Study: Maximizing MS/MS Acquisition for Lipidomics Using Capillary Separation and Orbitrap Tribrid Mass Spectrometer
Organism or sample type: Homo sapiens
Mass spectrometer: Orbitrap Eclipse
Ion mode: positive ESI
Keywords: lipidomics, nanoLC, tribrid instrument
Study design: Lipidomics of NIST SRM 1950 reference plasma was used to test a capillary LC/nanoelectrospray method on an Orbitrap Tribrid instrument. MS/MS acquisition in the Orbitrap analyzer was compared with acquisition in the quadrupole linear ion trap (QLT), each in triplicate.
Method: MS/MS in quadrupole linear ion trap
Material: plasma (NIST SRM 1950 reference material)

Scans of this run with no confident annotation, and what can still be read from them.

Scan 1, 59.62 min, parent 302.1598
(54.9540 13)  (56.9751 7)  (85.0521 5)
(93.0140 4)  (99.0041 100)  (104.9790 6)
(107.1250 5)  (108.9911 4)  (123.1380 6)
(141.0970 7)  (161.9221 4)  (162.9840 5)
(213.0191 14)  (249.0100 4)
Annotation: Ion formula C14H24NO6+; adduct and structure open. A better scan would help confirm this. Much of the strong signal is not assigned to this ion.

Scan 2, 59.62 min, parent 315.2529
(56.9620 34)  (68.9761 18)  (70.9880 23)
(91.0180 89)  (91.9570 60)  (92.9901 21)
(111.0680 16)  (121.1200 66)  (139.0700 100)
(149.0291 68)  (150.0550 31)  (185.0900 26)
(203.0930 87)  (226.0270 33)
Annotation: Best ion formula, uncertain: C18H35O4+. Much of the strong signal is not assigned to this ion.

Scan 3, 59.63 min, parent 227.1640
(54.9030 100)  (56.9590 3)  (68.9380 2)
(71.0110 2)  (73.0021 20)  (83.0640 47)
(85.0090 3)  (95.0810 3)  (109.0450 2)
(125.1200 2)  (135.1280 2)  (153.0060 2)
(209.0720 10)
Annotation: Ion formula C13H23O3+; adduct and structure open. A better scan would help confirm this. Much of the strong signal is not assigned to this ion.
